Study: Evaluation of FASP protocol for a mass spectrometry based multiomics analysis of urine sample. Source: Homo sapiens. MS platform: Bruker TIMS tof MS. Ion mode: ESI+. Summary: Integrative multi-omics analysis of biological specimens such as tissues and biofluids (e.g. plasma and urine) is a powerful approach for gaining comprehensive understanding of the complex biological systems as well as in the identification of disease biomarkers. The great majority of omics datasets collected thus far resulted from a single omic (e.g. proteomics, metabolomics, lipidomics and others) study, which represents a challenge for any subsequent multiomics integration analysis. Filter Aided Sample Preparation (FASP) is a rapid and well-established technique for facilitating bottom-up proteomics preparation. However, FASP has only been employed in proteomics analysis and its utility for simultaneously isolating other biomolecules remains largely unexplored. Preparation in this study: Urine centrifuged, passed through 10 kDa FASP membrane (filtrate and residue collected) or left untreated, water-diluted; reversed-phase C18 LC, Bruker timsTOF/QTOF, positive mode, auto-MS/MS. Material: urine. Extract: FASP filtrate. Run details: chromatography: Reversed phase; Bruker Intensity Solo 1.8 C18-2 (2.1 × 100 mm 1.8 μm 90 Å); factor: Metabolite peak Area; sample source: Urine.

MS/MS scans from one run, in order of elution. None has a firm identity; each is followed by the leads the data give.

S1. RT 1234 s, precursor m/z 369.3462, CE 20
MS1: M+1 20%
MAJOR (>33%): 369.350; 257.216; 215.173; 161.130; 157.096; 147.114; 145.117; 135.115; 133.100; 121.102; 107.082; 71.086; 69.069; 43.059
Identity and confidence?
Composition C27H45+; not identified further. A better scan would help confirm this.

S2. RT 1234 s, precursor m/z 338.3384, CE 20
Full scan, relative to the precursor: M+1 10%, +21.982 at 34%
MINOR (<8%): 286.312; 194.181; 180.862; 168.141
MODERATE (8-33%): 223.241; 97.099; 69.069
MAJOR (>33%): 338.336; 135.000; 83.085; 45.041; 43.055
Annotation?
Composition C22H44NO+; not identified further. A better scan would help confirm this. Confidence 0.92.
Fragment ions: 43.055 C3H7+; 69.069 C5H9+; 83.085 C6H11+; 97.099 C7H13+; 223.241 C16H31+; 286.312 C18H40NO+ (loss of C4H4); 338.336 C22H44NO+ (precursor)

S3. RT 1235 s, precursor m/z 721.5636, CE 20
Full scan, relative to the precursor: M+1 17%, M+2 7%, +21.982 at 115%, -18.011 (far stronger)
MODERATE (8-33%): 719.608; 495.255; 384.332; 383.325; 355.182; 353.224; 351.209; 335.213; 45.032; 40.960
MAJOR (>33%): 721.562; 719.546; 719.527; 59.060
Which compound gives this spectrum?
Small ions: 59.060 C2H7N2+, 45.032 C2H5O+. No confident formula. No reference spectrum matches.

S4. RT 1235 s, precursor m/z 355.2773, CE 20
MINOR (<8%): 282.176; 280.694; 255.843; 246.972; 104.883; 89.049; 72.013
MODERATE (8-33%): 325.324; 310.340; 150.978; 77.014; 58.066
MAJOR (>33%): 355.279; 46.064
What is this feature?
Small ions: 58.066 C3H8N+, 46.064 C2H8N+. No confident formula. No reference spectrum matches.

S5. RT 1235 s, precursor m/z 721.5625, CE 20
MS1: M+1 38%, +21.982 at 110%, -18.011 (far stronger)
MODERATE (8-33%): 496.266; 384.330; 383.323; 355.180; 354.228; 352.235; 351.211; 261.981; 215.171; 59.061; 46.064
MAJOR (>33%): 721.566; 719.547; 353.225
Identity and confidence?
Small ions: 59.061 C2H7N2+, 46.064 C2H8N+. No confident formula. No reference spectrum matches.

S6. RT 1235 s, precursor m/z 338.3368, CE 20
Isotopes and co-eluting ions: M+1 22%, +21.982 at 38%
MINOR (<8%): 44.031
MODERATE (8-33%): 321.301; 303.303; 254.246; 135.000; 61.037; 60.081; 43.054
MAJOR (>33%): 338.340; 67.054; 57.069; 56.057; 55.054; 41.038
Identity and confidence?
Composition C22H44NO+; not identified further. A better scan would help confirm this. Confidence 0.94.
Fragment ions: 41.038 C3H5+; 43.054 C3H7+; 55.054 C4H7+; 57.069 C4H9+; 60.081 C3H10N+; 67.054 C5H7+; 254.246 C16H32NO+ (loss of C6H12); 303.303 C22H39+ (loss of H2O + NH3); 338.340 C22H44NO+ (precursor)

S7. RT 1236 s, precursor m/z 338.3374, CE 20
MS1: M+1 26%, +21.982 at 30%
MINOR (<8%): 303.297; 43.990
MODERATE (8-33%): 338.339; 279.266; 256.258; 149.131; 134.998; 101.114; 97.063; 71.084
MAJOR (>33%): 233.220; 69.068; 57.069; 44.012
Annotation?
Composition C22H44NO+; not identified further. A better scan would help confirm this. Confidence 0.93.
Fragment ions: 44.012 CH2NO+; 57.069 C4H9+; 69.068 C5H9+; 71.084 C5H11+; 97.063 C6H9O+; 149.131 C11H17+; 279.266 C19H35O+ (loss of C3H9N); 338.339 C22H44NO+ (precursor)

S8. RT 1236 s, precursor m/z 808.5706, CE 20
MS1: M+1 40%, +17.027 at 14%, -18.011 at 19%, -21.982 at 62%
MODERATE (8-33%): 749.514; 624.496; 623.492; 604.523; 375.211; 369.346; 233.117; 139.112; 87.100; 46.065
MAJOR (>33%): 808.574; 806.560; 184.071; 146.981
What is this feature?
Ion formula probably C44H84NNaO8P+. Another ion of the same compound would help confirm this. Confidence 0.66.
Fragment ions: 46.065 C2H8N+; 139.112 C9H15O+; 146.981 C2H5NaO4P+; 233.117 C14H17O3+; 808.574 C44H84NNaO8P+ (precursor)

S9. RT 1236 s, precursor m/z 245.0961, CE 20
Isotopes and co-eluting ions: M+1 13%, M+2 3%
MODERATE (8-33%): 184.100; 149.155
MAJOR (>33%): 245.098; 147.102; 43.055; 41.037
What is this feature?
Small ions: 43.055 C3H7+, 41.037 C3H5+. Tentative formulas, best first: C10H17N2O3S+ (score 0.12, explains 89%). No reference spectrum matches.

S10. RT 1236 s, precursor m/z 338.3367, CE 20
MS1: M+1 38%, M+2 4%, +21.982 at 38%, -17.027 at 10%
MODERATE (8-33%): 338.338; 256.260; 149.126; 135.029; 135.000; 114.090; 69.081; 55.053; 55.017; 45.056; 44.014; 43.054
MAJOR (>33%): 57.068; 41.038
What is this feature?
Composition C22H44NO+; not identified further. A better scan would help confirm this. Confidence 0.92.
Fragment ions: 41.038 C3H5+; 43.054 C3H7+; 44.014 CH2NO+; 55.017 C3H3O+; 55.053 C4H7+; 57.068 C4H9+; 114.090 C6H12NO+; 256.260 C16H34NO+ (loss of C6H10); 338.338 C22H44NO+ (precursor)

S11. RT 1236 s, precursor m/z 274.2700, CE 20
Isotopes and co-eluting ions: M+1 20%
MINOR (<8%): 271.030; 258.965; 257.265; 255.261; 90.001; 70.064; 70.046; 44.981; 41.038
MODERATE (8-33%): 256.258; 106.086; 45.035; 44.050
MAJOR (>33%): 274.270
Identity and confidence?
Composition C16H36NO2+; not identified further. A better scan would help confirm this.

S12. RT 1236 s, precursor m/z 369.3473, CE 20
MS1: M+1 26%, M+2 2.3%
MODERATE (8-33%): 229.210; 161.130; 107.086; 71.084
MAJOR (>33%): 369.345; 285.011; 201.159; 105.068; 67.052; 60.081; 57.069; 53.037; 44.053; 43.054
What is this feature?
Composition C27H45+; not identified further. A better scan would help confirm this. Confidence 0.93.
Fragment ions: 43.054 C3H7+; 53.037 C4H5+; 57.069 C4H9+; 71.084 C5H11+; 105.068 C8H9+; 107.086 C8H11+; 161.130 C12H17+; 369.345 C27H45+ (precursor)

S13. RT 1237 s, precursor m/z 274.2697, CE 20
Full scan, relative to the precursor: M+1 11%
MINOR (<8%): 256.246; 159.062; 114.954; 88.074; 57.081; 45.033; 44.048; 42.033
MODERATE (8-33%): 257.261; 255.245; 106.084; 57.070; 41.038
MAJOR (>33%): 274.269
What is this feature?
Composition C16H36NO2+; not identified further. A better scan would help confirm this. Confidence 0.95.
Fragment ions: 41.038 C3H5+; 42.033 C2H4N+; 44.048 C2H6N+; 45.033 C2H5O+; 57.070 C4H9+; 88.074 C4H10NO+; 106.084 C4H12NO2+
Chance of each structure for C16H35NO2 [M+H]+: Lauryldiethanolamine, CCCCCCCCCCCCN(CCO)CCO (0.26); 14-(2-hydroxyethylamino)tetradecan-1-ol, OCCCCCCCCCCCCCCNCCO (0.06); something else (0.68)

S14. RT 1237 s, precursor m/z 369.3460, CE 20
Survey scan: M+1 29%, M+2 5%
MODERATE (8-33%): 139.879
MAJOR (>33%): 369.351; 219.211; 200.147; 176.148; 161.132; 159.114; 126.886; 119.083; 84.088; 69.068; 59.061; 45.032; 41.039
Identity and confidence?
Composition C27H45+; not identified further. A better scan would help confirm this.

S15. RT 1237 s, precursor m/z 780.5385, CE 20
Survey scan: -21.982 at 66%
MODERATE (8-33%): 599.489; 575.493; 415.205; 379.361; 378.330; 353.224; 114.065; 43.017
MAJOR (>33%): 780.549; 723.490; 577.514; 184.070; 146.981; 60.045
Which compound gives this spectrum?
Ion formula probably C42H80NNaO8P+. Class: Glycerophospholipids. A better scan would help confirm this. Confidence 0.86.
Fragment ions: 43.017 C2H3O+; 60.045 C2H6NO+; 146.981 C2H5NaO4P+; 723.490 C39H73NaO8P+ (loss of C3H7N); 780.549 C42H80NNaO8P+ (precursor)
